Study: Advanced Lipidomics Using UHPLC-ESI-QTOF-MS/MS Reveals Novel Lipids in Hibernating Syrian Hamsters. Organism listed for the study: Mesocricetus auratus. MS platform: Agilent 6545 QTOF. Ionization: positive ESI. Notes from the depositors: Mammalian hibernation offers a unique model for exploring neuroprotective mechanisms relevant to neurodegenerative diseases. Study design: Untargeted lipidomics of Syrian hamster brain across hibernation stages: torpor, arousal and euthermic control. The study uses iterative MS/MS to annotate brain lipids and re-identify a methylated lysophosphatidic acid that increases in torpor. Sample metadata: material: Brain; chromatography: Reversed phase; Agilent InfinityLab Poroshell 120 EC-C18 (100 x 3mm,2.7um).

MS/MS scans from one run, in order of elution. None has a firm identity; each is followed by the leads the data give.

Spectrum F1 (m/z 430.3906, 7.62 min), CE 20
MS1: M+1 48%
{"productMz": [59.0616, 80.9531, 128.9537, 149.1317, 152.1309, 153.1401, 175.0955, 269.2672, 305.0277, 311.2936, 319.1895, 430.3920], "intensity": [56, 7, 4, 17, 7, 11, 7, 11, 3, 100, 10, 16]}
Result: Small ions: 153.1401 C9H17N2+, 59.0616 C2H7N2+. No confident formula. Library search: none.

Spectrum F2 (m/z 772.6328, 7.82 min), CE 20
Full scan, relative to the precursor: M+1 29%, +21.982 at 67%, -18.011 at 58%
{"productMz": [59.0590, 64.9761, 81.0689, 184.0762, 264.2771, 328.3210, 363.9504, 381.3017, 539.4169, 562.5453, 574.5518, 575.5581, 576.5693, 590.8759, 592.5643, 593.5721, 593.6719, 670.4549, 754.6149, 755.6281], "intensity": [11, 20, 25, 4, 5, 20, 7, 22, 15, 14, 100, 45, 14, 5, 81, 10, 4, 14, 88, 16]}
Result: Likely the lipid HexCer 38:1;O3 (C44H85NO9, [M+H]+).
Fragment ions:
754.6149 C44H84NO8+
592.5643 C38H74NO3+
576.5693 C38H74NO2+
574.5518 C38H72NO2+
539.4169 C28H59O9+
381.3017 C23H41O4+
328.3210 C20H42NO2+
184.0762 C12H10NO+
81.0689 C6H9+

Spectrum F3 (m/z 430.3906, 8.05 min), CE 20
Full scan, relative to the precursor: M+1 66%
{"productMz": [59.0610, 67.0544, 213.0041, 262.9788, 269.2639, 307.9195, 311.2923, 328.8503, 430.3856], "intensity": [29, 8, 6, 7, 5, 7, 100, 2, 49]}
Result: Small ions: 59.0610 C2H7N2+. No confident formula. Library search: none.

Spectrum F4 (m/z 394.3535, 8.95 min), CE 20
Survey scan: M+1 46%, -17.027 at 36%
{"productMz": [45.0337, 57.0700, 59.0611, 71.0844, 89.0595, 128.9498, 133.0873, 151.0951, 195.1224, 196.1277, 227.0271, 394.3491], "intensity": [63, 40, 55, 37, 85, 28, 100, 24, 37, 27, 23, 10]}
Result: Ion C21H48NO5+, likely [M+NH4]+ of C21H44O5; structure open. Class: Organooxygen compounds. This scan alone may not settle the call.
Fragment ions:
394.3491 C21H48NO5+ precursor
195.1224 C8H19O5+
151.0951 C6H15O4+
71.0844 C5H11+
57.0700 C4H9+
45.0337 C2H5O+
Structure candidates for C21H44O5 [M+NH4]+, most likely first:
0.25 2-[2-[2-(2-tridecoxyethoxy)ethoxy]ethoxy]ethanol, CCCCCCCCCCCCCOCCOCCOCCOCCO
0.03 CCCCCCCCCCCC(C)OCCOCCOCCOCCO (in silico)
0.72 something else

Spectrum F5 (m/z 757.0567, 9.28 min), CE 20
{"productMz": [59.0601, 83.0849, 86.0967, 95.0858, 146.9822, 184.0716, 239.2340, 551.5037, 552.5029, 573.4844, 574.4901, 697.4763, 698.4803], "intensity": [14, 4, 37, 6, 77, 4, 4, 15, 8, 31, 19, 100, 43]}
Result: Small ions: 86.0967 C5H12N+, 59.0601 C2H7N2+. No confident formula. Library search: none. The spectrum may be mixed.

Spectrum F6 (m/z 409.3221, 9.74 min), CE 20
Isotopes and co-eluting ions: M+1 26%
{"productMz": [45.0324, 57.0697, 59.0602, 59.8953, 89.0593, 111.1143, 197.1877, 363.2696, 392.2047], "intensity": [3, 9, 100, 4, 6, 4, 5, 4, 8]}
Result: Tentative formulas, best first: C27H41N2O+, score 0.67. If right, neutral C27H40N2O, [M+H]+. Assuming C27H41N2O+: assigned ions: 197.1877 C13H25O+, 59.0602 C2H7N2+, 57.0697 C4H9+. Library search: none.

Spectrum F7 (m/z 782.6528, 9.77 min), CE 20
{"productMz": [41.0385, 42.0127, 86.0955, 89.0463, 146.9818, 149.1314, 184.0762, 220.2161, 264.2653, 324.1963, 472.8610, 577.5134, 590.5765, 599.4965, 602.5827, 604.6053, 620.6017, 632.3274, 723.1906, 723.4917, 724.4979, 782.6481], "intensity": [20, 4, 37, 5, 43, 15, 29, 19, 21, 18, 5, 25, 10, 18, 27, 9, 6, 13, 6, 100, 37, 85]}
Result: Small ions: 86.0955 C5H12N+, 41.0385 C3H5+. No confident formula. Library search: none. The spectrum may be mixed.

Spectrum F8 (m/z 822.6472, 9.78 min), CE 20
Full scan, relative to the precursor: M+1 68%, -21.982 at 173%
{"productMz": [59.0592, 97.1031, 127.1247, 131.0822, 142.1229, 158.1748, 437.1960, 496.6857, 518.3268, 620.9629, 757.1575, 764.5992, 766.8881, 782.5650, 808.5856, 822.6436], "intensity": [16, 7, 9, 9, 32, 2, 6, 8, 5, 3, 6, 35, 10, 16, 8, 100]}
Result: Small ions: 127.1247 C7H15N2+, 59.0592 C2H7N2+. No confident formula. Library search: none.

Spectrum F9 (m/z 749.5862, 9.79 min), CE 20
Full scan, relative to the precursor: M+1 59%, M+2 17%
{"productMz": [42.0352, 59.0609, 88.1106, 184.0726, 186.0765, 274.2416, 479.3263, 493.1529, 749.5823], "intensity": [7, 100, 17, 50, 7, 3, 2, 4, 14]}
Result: Ion formula probably C41H83NO8P+. What was isolated is the M+1 isotope of that ion.

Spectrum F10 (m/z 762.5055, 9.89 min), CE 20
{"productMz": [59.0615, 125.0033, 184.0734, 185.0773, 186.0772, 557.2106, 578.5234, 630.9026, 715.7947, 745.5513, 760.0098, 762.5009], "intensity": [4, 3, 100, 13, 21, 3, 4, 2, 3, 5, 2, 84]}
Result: Ion formula probably C41H74NNaO8P+. The spectrum may be mixed.
Fragment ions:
762.5009 C41H74NNaO8P+ precursor
186.0772 C8H12NO4+

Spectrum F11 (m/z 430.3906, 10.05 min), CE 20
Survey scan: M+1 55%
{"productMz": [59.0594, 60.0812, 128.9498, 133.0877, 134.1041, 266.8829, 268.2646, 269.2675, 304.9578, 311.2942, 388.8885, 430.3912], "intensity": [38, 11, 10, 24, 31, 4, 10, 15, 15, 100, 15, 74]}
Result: Small ions: 60.0812 C3H10N+, 59.0594 C2H7N2+. No confident formula. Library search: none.

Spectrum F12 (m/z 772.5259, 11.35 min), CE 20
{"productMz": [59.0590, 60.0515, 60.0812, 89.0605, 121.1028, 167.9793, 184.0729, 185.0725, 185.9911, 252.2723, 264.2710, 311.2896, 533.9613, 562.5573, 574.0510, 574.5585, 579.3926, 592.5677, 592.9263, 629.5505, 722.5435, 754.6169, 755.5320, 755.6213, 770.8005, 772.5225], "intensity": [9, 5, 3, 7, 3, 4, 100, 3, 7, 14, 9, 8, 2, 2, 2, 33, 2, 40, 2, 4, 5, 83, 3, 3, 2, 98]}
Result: Small ions: 89.0605 C4H9O2+, 59.0590 C2H7N2+. No confident formula. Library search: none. The spectrum may be mixed.

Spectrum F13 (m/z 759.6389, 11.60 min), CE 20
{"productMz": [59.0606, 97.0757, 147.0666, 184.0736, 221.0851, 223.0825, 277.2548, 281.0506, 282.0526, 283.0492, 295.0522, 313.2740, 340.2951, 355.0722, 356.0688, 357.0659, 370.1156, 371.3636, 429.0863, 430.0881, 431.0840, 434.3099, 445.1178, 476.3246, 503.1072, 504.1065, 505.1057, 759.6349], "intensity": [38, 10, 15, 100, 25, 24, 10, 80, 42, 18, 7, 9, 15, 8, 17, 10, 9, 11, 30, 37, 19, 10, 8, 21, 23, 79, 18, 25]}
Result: Tentatively the lipid SM 38:1;O2 (C43H87N2O6P, [M+H]+). The spectrum may be mixed.

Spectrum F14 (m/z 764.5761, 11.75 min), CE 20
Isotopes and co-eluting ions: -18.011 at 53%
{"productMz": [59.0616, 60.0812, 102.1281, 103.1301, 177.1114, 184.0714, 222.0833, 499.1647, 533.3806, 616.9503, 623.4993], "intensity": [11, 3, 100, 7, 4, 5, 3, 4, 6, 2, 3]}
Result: Small ions: 102.1281 C6H16N+, 59.0616 C2H7N2+. No confident formula. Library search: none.

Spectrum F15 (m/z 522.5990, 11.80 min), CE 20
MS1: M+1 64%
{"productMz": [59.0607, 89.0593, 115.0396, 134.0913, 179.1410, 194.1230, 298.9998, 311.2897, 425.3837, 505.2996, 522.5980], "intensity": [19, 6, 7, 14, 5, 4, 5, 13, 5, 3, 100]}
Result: Small ions: 89.0593 C4H9O2+, 59.0607 C2H7N2+. Commonly read as 89.0593 (polyethylene glycol unit), though other structures fit. No confident formula. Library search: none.
